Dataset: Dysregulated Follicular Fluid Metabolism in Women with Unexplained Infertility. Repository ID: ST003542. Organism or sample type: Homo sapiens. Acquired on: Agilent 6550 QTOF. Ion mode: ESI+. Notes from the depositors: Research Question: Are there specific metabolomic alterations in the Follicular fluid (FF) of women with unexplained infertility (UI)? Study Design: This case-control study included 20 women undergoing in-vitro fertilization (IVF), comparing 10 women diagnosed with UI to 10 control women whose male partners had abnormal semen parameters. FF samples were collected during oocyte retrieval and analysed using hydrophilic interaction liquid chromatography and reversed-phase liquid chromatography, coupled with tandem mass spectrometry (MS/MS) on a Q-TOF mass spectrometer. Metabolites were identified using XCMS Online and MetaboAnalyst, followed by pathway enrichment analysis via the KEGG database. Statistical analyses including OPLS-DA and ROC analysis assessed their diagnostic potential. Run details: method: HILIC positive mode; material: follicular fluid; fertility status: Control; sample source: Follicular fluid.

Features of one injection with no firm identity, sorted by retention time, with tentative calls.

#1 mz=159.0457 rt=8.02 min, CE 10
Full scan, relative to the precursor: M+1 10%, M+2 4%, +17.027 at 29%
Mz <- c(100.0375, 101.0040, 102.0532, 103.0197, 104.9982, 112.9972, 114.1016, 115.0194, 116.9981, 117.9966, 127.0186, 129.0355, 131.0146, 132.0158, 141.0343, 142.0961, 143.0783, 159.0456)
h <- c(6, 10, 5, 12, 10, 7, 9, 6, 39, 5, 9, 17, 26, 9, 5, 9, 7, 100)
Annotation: Precursor loses C2H4 to 131.0146, CH2O to 129.0355, CH4O to 127.0186, C3H6 to 116.9981. No confident formula. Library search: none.

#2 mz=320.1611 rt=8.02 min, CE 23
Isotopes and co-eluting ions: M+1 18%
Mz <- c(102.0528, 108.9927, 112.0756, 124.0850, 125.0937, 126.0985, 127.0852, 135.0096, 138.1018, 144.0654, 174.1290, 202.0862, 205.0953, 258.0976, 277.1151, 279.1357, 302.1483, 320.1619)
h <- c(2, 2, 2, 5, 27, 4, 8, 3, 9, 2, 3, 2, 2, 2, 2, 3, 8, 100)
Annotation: Fragments with one fitting formula: 127.0852 C6H11N2O+. No confident formula. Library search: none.

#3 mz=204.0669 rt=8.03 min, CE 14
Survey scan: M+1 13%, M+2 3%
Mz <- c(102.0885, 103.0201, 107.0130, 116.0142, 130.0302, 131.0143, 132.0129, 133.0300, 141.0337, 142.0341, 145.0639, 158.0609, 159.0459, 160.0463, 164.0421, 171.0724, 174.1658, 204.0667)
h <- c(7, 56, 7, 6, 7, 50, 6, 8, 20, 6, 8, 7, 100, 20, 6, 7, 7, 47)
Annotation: Precursor loses CH3NO to 159.0459. No confident formula. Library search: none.

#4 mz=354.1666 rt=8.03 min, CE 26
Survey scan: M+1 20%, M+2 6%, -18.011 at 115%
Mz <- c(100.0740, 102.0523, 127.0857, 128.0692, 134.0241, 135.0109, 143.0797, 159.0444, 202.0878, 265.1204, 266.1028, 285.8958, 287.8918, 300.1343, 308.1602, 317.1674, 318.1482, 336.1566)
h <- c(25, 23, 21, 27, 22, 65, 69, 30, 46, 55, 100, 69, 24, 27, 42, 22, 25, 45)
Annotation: Precursor loses H2O to 336.1566, CH2O2 to 308.1602, 3 H2O to 300.1343. Fragments with one fitting formula: 143.0797 C6H11N2O2+, 128.0692 C6H10NO2+, 127.0857 C6H11N2O+. No confident formula. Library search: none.

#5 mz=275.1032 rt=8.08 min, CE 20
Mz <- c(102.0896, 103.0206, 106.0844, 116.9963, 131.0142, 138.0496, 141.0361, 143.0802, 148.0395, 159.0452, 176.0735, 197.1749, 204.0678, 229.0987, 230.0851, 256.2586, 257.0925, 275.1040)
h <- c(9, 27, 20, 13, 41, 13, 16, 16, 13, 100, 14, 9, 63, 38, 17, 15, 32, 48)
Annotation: Precursor loses H2O to 257.0925, CH2O2 to 229.0987. Fragments with one fitting formula: 143.0802 C6H11N2O2+. No confident formula. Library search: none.

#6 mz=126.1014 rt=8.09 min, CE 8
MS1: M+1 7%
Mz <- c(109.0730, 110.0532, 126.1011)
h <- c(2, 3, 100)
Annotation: Composition C6H12N3+; not identified further. A better scan would help confirm this.

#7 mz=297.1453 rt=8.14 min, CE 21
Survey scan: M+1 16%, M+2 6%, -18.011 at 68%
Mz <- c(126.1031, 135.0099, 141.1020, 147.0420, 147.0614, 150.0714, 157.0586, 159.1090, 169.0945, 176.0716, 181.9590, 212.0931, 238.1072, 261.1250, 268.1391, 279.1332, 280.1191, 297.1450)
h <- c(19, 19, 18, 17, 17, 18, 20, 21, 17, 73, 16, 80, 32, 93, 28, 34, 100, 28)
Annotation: Precursor loses NH3 to 280.1191, 2 H2O to 261.1250. No confident formula. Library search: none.

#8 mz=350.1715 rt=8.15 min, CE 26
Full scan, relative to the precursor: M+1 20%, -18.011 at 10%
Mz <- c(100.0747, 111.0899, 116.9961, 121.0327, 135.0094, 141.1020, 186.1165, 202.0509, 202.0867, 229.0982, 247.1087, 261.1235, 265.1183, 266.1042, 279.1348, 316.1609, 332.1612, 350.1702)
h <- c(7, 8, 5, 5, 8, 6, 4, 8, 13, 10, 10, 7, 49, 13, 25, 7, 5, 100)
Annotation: Precursor loses H2O to 332.1612. Fragments with one fitting formula: 100.0747 C5H10NO+. No confident formula. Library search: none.
